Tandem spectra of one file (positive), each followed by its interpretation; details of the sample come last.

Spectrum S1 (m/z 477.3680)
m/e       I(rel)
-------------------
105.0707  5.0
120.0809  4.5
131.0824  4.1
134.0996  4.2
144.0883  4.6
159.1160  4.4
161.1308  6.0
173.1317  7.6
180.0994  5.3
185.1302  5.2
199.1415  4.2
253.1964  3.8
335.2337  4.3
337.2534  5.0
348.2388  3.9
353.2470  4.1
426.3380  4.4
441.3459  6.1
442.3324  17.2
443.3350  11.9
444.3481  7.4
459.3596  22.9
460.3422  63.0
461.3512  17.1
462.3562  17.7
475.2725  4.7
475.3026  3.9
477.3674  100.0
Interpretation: Assigned ions: 460.3422 C28H46NO4+, 442.3324 C28H44NO3+, 173.1317 C13H17+. Ion formula probably C28H49N2O4+. Confidence 0.56. Retention 311 s.

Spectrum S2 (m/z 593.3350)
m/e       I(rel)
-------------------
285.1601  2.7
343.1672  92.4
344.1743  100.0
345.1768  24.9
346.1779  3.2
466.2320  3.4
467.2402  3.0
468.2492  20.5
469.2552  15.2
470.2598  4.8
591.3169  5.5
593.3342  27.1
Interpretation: Main product ions: 469.2552 C28H37O6+, 344.1743 C22H22N3O+, 343.1672 C24H23O2+. C33H45N4O6+; most likely C33H44N4O6 as [M+H]+. No structure assigned. Confidence 0.73. Retention 312 s.
Candidates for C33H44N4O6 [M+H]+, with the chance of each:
- CCC1=C(C)C(Cc2[nH]c(C=C3N=C(CC4NC(=O)C(C)C4CC)C(C)=C3CCC(=O)O)c(CCC(=O)O)c2C)NC1=O (in silico) (0.16)
- other (0.84)

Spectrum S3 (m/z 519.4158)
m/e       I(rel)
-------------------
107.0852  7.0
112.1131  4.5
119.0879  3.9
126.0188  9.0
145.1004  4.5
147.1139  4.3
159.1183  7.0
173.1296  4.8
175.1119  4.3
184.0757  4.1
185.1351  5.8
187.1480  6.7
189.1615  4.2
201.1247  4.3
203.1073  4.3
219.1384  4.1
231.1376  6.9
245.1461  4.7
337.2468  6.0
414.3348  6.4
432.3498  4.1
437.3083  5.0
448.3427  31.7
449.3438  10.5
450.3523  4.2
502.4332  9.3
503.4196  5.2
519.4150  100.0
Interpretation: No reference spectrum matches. No formula scored well. By mass alone: 145.1004 C11H13+, 126.0188 C5H4NO3+, 107.0852 C8H11+. Retention 313 s.

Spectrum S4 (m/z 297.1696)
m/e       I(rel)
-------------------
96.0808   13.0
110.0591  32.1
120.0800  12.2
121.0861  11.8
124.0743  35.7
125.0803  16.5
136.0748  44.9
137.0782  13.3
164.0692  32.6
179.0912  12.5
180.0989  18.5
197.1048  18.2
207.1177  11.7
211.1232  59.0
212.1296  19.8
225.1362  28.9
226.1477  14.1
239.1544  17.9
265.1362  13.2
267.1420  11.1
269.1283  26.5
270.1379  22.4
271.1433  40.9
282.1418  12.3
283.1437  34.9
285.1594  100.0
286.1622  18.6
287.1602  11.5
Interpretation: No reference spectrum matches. No formula scored well. By mass alone: 121.0861 C5H13O3+, 120.0800 C8H10N+, 96.0808 C6H10N+. Retention 313 s.

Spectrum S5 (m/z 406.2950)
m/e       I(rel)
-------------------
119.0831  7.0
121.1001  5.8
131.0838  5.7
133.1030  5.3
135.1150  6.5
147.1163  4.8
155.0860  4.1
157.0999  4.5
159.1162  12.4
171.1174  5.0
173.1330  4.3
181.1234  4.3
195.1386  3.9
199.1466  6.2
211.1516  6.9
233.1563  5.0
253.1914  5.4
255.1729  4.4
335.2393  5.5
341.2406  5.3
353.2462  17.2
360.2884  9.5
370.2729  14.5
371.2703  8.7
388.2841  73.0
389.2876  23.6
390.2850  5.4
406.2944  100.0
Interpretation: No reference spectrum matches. No formula scored well. Precursor loses H2O to 388.2841, 2 H2O to 370.2729, CH2O2 to 360.2884. By mass alone: 159.1162 C12H15+, 157.0999 C12H13+, 147.1163 C11H15+, 121.1001 C9H13+. Retention 316 s.

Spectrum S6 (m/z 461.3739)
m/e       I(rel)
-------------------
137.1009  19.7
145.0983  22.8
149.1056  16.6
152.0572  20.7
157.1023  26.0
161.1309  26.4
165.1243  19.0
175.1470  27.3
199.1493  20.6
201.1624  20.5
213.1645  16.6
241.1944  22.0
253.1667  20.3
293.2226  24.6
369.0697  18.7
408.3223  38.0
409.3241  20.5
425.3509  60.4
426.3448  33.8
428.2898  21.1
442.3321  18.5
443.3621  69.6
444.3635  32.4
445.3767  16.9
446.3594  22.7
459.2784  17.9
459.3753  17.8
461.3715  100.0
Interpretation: Fragment formulas: 443.3621 C28H47N2O2+, 425.3509 C28H45N2O+, 408.3223 C28H42NO+. Ion formula probably C28H49N2O3+. Retention 320 s.

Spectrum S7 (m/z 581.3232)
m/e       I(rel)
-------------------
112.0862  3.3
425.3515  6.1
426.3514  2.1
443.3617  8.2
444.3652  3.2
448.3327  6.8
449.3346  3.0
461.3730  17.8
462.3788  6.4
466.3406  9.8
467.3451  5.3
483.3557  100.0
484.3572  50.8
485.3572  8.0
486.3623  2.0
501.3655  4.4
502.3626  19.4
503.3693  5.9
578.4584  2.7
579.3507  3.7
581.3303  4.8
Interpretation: Fragment formulas: 501.3655 C28H50N2NaO4+, 485.3572 C26H49N2O6+, 483.3557 C28H48N2NaO3+, 443.3617 C26H48N2NaO2+. C28H50N2NaO7S+; most likely C28H50N2O7S as [M+Na]+. No structure assigned. Confidence 0.90. Retention 321 s.
Candidates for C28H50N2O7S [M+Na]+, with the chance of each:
- CC(CCC(=O)NCCCCN)C1CCC2C3C(O)CC4CC(OS(=O)(=O)O)CCC4(C)C3CC(O)C12C (in silico) (0.13)
- CC(CCC(=O)NCCCCN)C1CCC2C3C(O)CC4CC(O)CCC4(C)C3CC(OS(=O)(=O)O)C12C (in silico) (0.05)
- CC(CCC(=O)NCCCCN)C1CCC2C3C(OS(=O)(=O)O)CC4CC(O)CCC4(C)C3CC(O)C12C (in silico) (0.04)
- other (0.78)

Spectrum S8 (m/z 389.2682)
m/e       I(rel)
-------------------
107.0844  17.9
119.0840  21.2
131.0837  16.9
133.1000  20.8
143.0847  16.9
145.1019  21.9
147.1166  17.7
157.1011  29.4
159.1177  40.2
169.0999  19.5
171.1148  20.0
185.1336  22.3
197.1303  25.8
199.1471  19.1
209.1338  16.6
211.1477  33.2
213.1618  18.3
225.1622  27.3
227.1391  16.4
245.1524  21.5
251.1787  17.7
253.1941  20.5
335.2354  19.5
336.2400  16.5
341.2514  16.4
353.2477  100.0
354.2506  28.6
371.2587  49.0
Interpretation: Fragments: 371.2587 C24H35O3+, 353.2477 C24H33O2+, 211.1477 C16H19+. [M+H-2H2O]+ of C24H40O6; probably CC(CCC(=O)O)C1CCC2C3C(O)C(O)C4CC(O)CCC4(C)C3CC(O)C12C or a near isomer. Confidence 0.80. Retention 322 s.
Candidates, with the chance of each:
- 3beta,7alpha,12alpha-Trihydroxychol-5-en-24-oic Acid, CC(CCC(=O)O)C1CCC2C3C(O)C=C4CC(O)CCC4(C)C3CC(O)C12C as [M+H-H2O]+ (0.11)
- CC(CCC(=O)O)C1CCC2C3C(O)C(O)C4CC(O)CCC4(C)C3CC(O)C12C as [M+H-2H2O]+ (0.05)
- CC(CCC(=O)O)C1CCC2C3C(=O)C(O)C4CC(O)CCC4(C)C3CCC12C as [M+H-H2O]+ (0.04)
- other (0.80)

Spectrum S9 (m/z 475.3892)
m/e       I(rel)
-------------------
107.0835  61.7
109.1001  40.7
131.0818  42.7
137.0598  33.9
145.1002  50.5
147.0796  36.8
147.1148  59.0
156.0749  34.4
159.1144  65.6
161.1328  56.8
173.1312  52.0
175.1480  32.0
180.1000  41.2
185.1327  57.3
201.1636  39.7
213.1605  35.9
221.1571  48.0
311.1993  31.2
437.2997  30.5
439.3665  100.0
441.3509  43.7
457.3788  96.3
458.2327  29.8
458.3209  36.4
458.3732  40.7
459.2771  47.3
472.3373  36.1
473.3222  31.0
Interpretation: Main product ions: 457.3788 C29H49N2O2+, 439.3665 C29H47N2O+, 185.1327 C14H17+. Ion formula probably C29H51N2O3+. Retention 323 s.

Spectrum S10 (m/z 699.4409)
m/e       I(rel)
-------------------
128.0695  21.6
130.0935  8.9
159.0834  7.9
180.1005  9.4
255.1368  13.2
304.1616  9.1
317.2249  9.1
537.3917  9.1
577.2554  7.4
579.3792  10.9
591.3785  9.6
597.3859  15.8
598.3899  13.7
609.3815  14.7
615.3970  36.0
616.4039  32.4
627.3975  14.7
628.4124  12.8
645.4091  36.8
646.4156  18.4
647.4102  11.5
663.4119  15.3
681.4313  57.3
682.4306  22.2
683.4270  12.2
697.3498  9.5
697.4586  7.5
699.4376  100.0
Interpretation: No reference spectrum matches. Ranked ion formulas (unconfirmed): C36H63N2O11+ (score 0.73, explains 78%). If right, neutral C36H62N2O11, [M+H]+. Under C36H63N2O11+: fragment formulas: 681.4313 C36H61N2O10+, 645.4091 C36H57N2O8+, 615.3970 C35H55N2O7+. Precursor loses H2O to 681.4313, 3 H2O to 645.4091. Retention 326 s.

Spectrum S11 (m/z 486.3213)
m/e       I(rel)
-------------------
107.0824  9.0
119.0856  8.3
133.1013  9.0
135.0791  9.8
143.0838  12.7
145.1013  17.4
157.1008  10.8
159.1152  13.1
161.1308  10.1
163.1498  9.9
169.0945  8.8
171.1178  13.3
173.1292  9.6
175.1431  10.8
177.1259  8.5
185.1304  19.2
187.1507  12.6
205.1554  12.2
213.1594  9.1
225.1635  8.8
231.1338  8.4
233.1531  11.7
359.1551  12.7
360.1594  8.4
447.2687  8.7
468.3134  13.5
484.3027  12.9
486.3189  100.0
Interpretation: Main product ions: 159.1152 C12H15+, 145.1013 C11H13+. Ion formula probably C29H44NO5+. Retention 326 s.

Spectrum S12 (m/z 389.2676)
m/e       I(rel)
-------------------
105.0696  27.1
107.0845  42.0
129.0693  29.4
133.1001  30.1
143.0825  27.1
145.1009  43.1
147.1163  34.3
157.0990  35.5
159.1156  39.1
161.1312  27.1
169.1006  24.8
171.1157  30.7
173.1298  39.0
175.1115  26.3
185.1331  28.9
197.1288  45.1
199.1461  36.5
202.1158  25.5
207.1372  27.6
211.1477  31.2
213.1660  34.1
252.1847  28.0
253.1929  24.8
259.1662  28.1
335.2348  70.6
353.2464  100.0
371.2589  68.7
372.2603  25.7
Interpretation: Fragments: 353.2464 C24H33O2+, 335.2348 C24H31O+, 145.1009 C11H13+. C24H37O4+; most likely C24H36O4 as [M+H]+. No structure assigned. Confidence 0.83. Retention 327 s.
Candidates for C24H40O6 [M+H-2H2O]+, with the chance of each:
- CC(CCC(=O)O)C1CCC2C3C(O)C(O)C4CC(O)CCC4(C)C3CC(O)C12C (0.11)
- other (0.89)

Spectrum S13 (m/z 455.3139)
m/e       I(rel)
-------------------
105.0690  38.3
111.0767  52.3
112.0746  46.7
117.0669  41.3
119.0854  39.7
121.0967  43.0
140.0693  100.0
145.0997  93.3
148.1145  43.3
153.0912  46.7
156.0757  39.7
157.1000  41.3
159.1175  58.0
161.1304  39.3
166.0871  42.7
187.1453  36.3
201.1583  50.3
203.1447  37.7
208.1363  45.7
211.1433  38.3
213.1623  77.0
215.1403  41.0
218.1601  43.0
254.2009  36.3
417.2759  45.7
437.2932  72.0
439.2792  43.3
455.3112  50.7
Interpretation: Ion formula probably C29H43O4+. This ion alone may not settle the call. Much of the strong signal is not assigned to this ion. Retention 329 s.

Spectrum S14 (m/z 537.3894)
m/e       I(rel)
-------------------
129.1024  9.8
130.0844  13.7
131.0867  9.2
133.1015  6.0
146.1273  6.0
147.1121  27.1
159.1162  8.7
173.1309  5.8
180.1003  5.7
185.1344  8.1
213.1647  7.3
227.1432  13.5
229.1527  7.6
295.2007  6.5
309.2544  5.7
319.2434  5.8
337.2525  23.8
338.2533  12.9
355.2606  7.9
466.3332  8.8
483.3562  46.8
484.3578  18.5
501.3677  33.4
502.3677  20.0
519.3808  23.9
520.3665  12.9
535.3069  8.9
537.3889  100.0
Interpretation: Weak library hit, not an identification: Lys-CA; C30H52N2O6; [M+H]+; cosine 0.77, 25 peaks. No formula scored well. Precursor loses 2 H2O to 501.3677, 3 H2O to 483.3562. By mass alone: 159.1162 C12H15+, 147.1121 C6H15N2O2+, 146.1273 C6H16N3O+, 133.1015 C10H13+, 129.1024 C6H13N2O+. Retention 331 s.

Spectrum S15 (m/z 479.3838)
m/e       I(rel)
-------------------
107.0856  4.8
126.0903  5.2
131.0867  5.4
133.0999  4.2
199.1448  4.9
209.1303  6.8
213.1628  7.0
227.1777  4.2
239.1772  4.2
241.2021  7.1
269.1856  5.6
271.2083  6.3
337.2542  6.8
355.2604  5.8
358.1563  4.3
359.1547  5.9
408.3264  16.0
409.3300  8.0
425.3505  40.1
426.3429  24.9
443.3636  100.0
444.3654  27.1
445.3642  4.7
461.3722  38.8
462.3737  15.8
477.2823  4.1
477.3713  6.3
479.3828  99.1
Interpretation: Fragments: 461.3722 C28H49N2O3+, 443.3636 C28H47N2O2+, 425.3505 C28H45N2O+, 409.3300 C25H45O4+, 408.3264 C28H42NO+, 213.1628 C16H21+. [M+H]+ of C28H50N2O4; probably Putrescine-CA, CC(CCC(=O)NCCCCN)C1CCC2C3C(O)CC4CC(O)CCC4(C)C3CC(O)C12C or a near isomer. Likely class: Steroids and steroid derivatives. Confidence 0.83. Retention 332 s.
Candidates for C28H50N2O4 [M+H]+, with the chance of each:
- Putrescine-CA, CC(CCC(=O)NCCCCN)C1CCC2C3C(O)CC4CC(O)CCC4(C)C3CC(O)C12C (0.45)
- CC(CCC(=O)NCCCCN)C1CCC2C3C(O)C(O)C4CC(O)CCC4(C)C3CCC12C (in silico) (0.03)
- other (0.52)

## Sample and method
Sample origin: Mus musculus
MS platform: maXis
Study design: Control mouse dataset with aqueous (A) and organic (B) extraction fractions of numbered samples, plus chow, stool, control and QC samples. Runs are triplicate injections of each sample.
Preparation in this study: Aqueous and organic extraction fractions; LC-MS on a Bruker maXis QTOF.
Extract: aqueous
Data set: Mouse dataset
